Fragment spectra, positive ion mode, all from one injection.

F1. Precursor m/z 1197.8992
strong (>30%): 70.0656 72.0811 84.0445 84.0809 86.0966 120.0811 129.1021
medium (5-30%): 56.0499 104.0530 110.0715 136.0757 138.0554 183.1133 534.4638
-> By mass alone: 129.1021 C6H13N2O+, 120.0811 C8H10N+, 86.0966 C5H12N+, 72.0811 C4H10N+, 70.0656 C4H8N+. Observed at 5.1 min.

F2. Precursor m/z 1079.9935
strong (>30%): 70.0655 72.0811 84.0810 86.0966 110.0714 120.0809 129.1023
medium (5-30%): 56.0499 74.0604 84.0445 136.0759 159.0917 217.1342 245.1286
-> By mass alone: 120.0809 C8H10N+, 86.0966 C5H12N+, 84.0810 C5H10N+, 72.0811 C4H10N+, 70.0655 C4H8N+. Observed at 4.5 min.

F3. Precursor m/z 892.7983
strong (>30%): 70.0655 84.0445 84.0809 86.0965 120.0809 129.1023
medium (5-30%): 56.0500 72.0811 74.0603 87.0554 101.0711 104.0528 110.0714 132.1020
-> By mass alone: 129.1023 C6H13N2O+, 120.0809 C8H10N+, 86.0965 C5H12N+, 84.0809 C5H10N+, 70.0655 C4H8N+. Observed at 4.0 min.

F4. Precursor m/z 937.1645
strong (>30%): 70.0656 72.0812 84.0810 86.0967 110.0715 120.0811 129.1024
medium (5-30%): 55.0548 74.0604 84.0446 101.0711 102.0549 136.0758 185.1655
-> By mass alone: 110.0715 C5H8N3+, 86.0967 C5H12N+, 84.0810 C5H10N+, 72.0812 C4H10N+, 70.0656 C4H8N+. Observed at 4.4 min.

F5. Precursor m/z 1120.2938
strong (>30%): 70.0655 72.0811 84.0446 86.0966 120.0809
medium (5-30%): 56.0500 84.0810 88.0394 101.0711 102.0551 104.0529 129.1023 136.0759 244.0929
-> By mass alone: 120.0809 C8H10N+, 86.0966 C5H12N+, 84.0446 C4H6NO+, 72.0811 C4H10N+, 70.0655 C4H8N+. Observed at 4.7 min.

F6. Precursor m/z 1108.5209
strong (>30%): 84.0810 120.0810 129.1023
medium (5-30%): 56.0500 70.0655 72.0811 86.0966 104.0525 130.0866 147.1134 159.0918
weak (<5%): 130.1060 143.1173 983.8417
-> By mass alone: 159.0918 C10H11N2+, 129.1023 C6H13N2O+, 120.0810 C8H10N+, 86.0966 C5H12N+, 84.0810 C5H10N+. Observed at 3.7 min.

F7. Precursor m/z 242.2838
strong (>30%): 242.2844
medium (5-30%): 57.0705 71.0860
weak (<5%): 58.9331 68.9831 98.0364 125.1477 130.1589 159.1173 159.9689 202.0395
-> The ion is C16H36N+. Likely class: Organonitrogen compounds. A better scan would help confirm this. Observed at 5.4 min.

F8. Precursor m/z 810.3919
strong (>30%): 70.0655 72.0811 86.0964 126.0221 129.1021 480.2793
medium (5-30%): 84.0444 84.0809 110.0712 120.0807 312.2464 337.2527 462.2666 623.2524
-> By mass alone: 129.1021 C6H13N2O+, 86.0964 C5H12N+, 84.0809 C5H10N+, 72.0811 C4H10N+, 70.0655 C4H8N+. Observed at 3.5 min.

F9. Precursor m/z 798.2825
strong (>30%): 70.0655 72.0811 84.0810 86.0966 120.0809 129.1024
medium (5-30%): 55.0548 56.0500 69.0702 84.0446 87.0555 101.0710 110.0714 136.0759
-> By mass alone: 120.0809 C8H10N+, 86.0966 C5H12N+, 84.0810 C5H10N+, 72.0811 C4H10N+, 70.0655 C4H8N+. Observed at 4.6 min.

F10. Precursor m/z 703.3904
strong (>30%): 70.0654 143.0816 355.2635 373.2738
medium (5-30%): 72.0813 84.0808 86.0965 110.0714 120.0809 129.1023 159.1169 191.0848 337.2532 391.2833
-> By mass alone: 159.1169 C12H15+, 143.0816 C6H11N2O2+, 110.0714 C5H8N3+, 86.0965 C5H12N+, 70.0654 C4H8N+. Observed at 4.1 min.

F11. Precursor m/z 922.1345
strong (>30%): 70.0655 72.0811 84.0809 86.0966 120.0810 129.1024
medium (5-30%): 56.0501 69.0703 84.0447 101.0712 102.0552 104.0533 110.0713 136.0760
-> By mass alone: 120.0810 C8H10N+, 86.0966 C5H12N+, 84.0809 C5H10N+, 72.0811 C4H10N+, 70.0655 C4H8N+. Observed at 5.1 min.

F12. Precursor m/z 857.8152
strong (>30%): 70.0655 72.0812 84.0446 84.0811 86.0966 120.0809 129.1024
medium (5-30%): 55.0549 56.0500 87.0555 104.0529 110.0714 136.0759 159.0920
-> By mass alone: 120.0809 C8H10N+, 86.0966 C5H12N+, 84.0811 C5H10N+, 72.0812 C4H10N+, 70.0655 C4H8N+. Observed at 5.3 min.

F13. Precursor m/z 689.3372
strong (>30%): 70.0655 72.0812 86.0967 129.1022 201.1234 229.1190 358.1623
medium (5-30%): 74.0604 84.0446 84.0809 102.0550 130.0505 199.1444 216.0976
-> By mass alone: 129.1022 C6H13N2O+, 86.0967 C5H12N+, 84.0446 C4H6NO+, 72.0812 C4H10N+, 70.0655 C4H8N+. Observed at 2.1 min.

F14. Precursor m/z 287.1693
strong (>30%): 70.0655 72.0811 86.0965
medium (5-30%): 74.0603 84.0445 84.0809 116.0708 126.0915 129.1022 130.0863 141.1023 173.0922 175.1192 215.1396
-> By mass alone: 129.1022 C6H13N2O+, 86.0965 C5H12N+, 84.0809 C5H10N+, 72.0811 C4H10N+, 70.0655 C4H8N+. Observed at 0.6 min.

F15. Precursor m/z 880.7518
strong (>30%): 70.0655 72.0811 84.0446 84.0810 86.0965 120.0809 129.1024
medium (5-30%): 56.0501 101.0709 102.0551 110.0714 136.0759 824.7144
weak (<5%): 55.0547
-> By mass alone: 129.1024 C6H13N2O+, 86.0965 C5H12N+, 84.0810 C5H10N+, 84.0446 C4H6NO+, 70.0655 C4H8N+. Observed at 4.1 min.

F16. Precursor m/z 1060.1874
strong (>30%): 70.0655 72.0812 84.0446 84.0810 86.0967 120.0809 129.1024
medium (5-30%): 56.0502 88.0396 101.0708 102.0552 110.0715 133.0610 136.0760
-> By mass alone: 120.0809 C8H10N+, 86.0967 C5H12N+, 84.0446 C4H6NO+, 72.0812 C4H10N+, 70.0655 C4H8N+. Observed at 4.7 min.

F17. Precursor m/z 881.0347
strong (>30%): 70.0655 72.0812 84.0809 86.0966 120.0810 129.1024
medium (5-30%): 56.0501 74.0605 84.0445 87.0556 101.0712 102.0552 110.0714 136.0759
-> By mass alone: 129.1024 C6H13N2O+, 120.0810 C8H10N+, 86.0966 C5H12N+, 72.0812 C4H10N+, 70.0655 C4H8N+. Observed at 5.0 min.
